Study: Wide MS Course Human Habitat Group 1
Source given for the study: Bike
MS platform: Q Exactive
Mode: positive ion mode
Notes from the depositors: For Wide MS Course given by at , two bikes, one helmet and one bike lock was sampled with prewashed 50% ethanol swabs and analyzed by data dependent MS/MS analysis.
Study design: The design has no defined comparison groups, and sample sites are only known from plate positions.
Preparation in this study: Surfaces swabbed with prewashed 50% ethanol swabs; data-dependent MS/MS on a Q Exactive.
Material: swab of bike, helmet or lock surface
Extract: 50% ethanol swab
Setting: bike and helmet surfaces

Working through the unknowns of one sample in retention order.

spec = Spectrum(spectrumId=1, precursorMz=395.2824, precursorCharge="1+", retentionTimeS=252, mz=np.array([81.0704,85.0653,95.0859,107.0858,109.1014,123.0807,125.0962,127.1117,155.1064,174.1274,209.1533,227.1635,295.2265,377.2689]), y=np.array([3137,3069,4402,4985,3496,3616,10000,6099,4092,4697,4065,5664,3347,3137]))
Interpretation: Fragments with one fitting formula: 174.1274 C12H16N+, 127.1117 C8H15O+, 125.0962 C8H13O+, 123.0807 C8H11O+, 109.1014 C8H13+, 107.0858 C8H11+, 95.0859 C7H11+, 85.0653 C5H9O+, 81.0704 C6H9+. Tentative formulas, best first: C20H43O5S+ (score 0.18, explains 84%).

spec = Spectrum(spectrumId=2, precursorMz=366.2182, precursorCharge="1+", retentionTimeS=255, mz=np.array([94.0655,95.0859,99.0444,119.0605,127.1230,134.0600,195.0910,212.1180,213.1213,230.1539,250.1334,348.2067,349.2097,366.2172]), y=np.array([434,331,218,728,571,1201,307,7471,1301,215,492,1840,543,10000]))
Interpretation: Ion C22H28N3O2+, likely [M+H]+ of C22H27N3O2; structure open. Likely class: Benzene and substituted derivatives. (p = 0.88).
Fragment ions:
94.0655: C6H8N+
95.0859: C7H11+
119.0605: C7H7N2+
127.1230: C7H15N2+
134.0600: C8H8NO+
195.0910: C13H11N2+
212.1180: C13H14N3+
250.1334: C16H16N3+
348.2067: C22H26N3O+ (H2O lost)
366.2172: precursor

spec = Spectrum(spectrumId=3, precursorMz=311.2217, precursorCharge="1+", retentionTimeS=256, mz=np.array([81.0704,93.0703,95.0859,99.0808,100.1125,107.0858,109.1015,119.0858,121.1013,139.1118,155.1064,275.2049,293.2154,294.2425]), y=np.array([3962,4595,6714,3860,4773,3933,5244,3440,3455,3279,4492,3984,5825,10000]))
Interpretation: The ion is C18H31O4+. (p = 0.99).
Fragment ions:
81.0704: C6H9+
93.0703: C7H9+
95.0859: C7H11+
99.0808: C6H11O+
107.0858: C8H11+
109.1015: C8H13+
119.0858: C9H11+
121.1013: C9H13+
139.1118: C9H15O+
155.1064: C9H15O2+

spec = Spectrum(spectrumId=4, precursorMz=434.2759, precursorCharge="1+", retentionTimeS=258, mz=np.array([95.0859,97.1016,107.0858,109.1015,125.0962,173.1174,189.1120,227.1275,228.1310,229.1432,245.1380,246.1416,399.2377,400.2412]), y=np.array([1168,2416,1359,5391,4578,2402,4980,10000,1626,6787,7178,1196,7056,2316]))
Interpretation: Ion C21H40NO8+, likely [M+NH4]+ of C21H36O8; structure open. (p = 0.99).
Fragment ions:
95.0859: C7H11+
97.1016: C7H13+
107.0858: C8H11+
109.1015: C8H13+
125.0962: C8H13O+
173.1174: C9H17O3+
189.1120: C9H17O4+
227.1275: C12H19O4+
229.1432: C12H21O4+
245.1380: C12H21O5+
399.2377: C21H35O7+ (H2O + NH3 lost)

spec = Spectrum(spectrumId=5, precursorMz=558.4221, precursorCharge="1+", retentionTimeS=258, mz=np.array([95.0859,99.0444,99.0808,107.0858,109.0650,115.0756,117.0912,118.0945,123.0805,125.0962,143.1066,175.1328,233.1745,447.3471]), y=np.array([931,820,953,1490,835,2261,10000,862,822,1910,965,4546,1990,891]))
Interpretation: Likely PPG (9), CC(O)COC(C)COC(C)COC(C)COC(C)COC(C)COC(C)COC(C)COC(C)CO (C27H56O10, [M+NH4]+). A better scan would help confirm this. (p = 0.74).
Fragment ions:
95.0859: C7H11+
99.0444: C5H7O2+
99.0808: C6H11O+
107.0858: C8H11+
109.0650: C7H9O+
115.0756: C6H11O2+
117.0912: C6H13O2+
123.0805: C8H11O+
125.0962: C8H13O+
143.1066: C8H15O2+
175.1328: C9H19O3+
233.1745: C12H25O4+
Candidates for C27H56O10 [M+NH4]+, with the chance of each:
PPG (9), CC(O)COC(C)COC(C)COC(C)COC(C)COC(C)COC(C)COC(C)COC(C)CO, p=0.74
not listed, p=0.26

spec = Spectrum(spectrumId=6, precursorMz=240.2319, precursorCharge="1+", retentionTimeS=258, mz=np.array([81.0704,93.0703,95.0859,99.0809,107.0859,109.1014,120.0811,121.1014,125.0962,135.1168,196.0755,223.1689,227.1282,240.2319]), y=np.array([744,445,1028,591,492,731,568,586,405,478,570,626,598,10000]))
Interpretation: Best ion formula, uncertain: C15H30NO+.

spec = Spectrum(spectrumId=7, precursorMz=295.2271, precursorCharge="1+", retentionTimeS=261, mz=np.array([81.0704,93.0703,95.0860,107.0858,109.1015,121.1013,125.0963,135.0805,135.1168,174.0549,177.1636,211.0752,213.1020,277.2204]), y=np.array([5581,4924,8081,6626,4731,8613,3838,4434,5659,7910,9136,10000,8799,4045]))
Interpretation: Ion C18H31O3+, likely [M+H]+ of C18H30O3; structure open. (p = 0.93).
Fragment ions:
81.0704: C6H9+
93.0703: C7H9+
95.0860: C7H11+
107.0858: C8H11+
109.1015: C8H13+
121.1013: C9H13+
125.0963: C8H13O+
135.0805: C9H11O+
135.1168: C10H15+
177.1636: C13H21+

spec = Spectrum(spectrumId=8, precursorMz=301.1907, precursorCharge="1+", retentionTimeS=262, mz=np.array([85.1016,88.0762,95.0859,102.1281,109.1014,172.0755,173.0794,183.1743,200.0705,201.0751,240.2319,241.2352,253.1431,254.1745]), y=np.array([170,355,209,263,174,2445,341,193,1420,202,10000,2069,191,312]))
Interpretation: Best ion formula, uncertain: C18H25N2O2+. A better scan would help confirm this. Some main peaks are unassigned, so the spectrum may be mixed.

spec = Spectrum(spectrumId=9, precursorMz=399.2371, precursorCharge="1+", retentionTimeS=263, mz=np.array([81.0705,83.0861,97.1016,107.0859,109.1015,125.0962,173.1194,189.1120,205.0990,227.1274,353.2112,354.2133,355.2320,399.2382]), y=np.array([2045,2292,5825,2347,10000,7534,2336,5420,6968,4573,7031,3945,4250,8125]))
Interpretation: Best ion formula, uncertain: C21H35O7+. A better scan would help confirm this. (p = 0.89).
Fragment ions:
81.0705: C6H9+
83.0861: C6H11+
97.1016: C7H13+
107.0859: C8H11+
109.1015: C8H13+
125.0962: C8H13O+
189.1120: C9H17O4+
227.1274: C12H19O4+
399.2382: precursor

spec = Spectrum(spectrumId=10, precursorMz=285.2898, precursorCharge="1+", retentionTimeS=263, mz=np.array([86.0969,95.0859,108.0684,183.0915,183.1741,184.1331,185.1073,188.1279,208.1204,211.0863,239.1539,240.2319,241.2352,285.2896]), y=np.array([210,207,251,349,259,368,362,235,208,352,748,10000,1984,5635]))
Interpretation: Tentatively N-[3-(Dimethylamino)propyl]dodecanamide, CCCCCCCCCCCC(=O)NCCCN(C)C or a related isomer (C17H36N2O, [M+H]+). A better scan would help confirm this. (p = 0.58).
Fragment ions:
240.2319: C15H30NO+ (C2H7N lost)
285.2896: precursor
Candidates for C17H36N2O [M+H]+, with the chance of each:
N-[3-(Dimethylamino)propyl]dodecanamide, CCCCCCCCCCCC(=O)NCCCN(C)C, p=0.58
not listed, p=0.42

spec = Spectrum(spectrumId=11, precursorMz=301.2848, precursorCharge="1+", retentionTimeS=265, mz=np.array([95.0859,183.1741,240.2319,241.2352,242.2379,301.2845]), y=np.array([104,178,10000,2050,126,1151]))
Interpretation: [M+H]+ of C17H36N2O2; probably lauramidopropyl dimethylamine oxide, CCCCCCCCCCCC(=O)NCCC[N+](C)(C)[O-] or a near isomer. Likely class: Fatty Acyls. (p = 0.76).
Fragment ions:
240.2319: C15H30NO+ (C2H7NO lost)
301.2845: precursor
Candidates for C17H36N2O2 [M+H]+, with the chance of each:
lauramidopropyl dimethylamine oxide, CCCCCCCCCCCC(=O)NCCC[N+](C)(C)[O-], p=0.76
not listed, p=0.24

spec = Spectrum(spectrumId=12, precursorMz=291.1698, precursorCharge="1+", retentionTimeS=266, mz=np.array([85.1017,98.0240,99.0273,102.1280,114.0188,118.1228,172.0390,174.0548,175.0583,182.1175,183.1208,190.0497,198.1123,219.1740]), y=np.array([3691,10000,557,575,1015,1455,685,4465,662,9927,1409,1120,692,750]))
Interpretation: Best ion formula, uncertain: C16H23N2O3+. The call may need more than this one scan. (p = 0.64).
Fragment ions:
85.1017: C6H13+
98.0240: C4H4NO2+
102.1280: C6H16N+
114.0188: C4H4NO3+
118.1228: C6H16NO+
174.0548: C10H8NO2+
182.1175: C10H16NO2+
190.0497: C10H8NO3+
198.1123: C10H16NO3+ (C6H7N lost)
219.1740: C15H23O+ (CN2O2 lost)

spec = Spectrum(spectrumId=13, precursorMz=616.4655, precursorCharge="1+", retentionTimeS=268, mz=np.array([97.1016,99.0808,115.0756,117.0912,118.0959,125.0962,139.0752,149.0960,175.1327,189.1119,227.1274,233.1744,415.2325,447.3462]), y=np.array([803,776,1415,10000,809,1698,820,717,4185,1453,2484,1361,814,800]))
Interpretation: Tentatively PPG (10), CC(O)COC(C)COC(C)COC(C)COC(C)COC(C)COC(C)COC(C)COC(C)COC(C)CO or a related isomer (C30H62O11, [M+NH4]+). A better scan would help confirm this. (p = 0.52).
Fragment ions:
97.1016: C7H13+
99.0808: C6H11O+
115.0756: C6H11O2+
117.0912: C6H13O2+
125.0962: C8H13O+
139.0752: C8H11O2+
149.0960: C10H13O+
175.1327: C9H19O3+
189.1119: C9H17O4+
227.1274: C12H19O4+
233.1744: C12H25O4+
Candidates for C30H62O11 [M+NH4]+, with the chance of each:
PPG (10), CC(O)COC(C)COC(C)COC(C)COC(C)COC(C)COC(C)COC(C)COC(C)COC(C)CO, p=0.31
CC(O)COC(C)COC(C)COC(C)COC(C)COCC(C)OCC(C)OCC(C)OCC(C)OCC(C)O, p=0.03
not listed, p=0.66

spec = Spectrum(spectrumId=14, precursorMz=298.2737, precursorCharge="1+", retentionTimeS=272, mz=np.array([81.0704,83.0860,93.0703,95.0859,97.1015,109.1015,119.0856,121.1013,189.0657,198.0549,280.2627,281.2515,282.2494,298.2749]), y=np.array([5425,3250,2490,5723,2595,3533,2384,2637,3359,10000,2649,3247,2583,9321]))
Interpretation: The ion is C18H36NO2+. (p = 0.99).
Fragment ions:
81.0704: C6H9+
83.0860: C6H11+
93.0703: C7H9+
95.0859: C7H11+
97.1015: C7H13+
109.1015: C8H13+
119.0856: C9H11+
121.1013: C9H13+
280.2627: C18H34NO+ (H2O lost)
298.2749: precursor

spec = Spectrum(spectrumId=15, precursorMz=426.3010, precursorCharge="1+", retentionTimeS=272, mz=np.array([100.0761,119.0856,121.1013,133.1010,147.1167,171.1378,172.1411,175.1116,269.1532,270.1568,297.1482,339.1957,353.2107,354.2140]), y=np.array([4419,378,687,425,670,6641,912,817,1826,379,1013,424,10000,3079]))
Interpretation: Fragments with one fitting formula: 147.1167 C11H15+, 121.1013 C9H13+, 100.0761 C5H10NO+. Tentative formulas, best first: C27H40NO3+ (score 0.44, explains 82%).
